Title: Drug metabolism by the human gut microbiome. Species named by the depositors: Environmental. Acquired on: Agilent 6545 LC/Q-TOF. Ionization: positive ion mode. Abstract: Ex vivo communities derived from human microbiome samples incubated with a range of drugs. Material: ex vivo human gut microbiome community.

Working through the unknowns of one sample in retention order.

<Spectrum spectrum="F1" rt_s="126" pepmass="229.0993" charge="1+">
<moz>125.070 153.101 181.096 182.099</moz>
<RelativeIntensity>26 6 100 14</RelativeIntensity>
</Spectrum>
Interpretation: [M+H]+ of C10H16N2O2S; a weak lead is cyclo(methionylpropyl), CSCCC1NC(=O)C2CCCN2C1=O or something close to it.
Structure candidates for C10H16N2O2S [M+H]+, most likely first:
- cyclo(methionylpropyl), CSCCC1NC(=O)C2CCCN2C1=O 60%
- none of these 40%
Fragment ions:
- m/z 181.096 C9H13N2O2+
- m/z 153.101 C8H13N2O+
- m/z 125.070 C6H9N2O+

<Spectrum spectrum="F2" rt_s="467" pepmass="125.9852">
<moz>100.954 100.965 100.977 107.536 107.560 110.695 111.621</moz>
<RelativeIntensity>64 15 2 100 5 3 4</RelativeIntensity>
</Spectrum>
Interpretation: Reads as inorganic or metal-containing ion. A better scan would help confirm this.

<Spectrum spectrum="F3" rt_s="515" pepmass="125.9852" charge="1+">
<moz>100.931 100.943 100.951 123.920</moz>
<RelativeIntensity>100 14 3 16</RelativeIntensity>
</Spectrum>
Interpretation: Reads as inorganic or metal-containing ion.

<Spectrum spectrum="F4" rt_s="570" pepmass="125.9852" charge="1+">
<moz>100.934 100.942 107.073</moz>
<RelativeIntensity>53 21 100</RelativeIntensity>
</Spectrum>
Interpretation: Reads as inorganic or metal-containing ion. A better scan would help confirm this.

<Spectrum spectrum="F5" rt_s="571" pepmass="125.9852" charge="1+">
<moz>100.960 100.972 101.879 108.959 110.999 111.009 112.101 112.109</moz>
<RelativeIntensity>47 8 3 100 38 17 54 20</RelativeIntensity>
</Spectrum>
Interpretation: Reads as inorganic or metal-containing ion. A better scan would help confirm this.

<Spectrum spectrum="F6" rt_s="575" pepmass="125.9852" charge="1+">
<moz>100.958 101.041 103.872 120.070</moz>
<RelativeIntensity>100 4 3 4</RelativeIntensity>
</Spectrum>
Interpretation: Reads as inorganic or metal-containing ion. A better scan would help confirm this.

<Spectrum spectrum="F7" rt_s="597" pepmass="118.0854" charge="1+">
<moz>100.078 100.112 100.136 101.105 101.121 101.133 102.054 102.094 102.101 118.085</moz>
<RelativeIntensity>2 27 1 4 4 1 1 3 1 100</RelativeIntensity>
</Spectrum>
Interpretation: Best ion formula, uncertain: C5H12NO2+.

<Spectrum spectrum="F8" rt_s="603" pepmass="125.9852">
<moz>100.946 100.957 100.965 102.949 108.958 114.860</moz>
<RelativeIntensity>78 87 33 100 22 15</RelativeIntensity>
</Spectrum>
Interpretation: Reads as inorganic or metal-containing ion.

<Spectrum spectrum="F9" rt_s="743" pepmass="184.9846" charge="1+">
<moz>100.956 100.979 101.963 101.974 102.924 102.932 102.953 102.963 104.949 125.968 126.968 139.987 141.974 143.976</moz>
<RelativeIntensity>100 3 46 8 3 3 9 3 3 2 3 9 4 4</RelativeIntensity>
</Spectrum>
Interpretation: Reads as inorganic or metal-containing ion.

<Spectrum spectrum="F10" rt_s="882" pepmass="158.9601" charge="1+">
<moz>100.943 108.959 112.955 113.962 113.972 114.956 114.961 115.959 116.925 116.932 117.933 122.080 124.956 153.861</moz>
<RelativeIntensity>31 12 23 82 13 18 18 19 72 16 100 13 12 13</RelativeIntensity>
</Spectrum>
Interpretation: Losses from the precursor: CH2O2 to 112.955. No formula scored well. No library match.

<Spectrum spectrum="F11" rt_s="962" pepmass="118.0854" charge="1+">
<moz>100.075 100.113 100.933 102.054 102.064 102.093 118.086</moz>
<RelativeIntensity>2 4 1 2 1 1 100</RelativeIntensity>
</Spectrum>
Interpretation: Best ion formula, uncertain: C5H12NO2+.
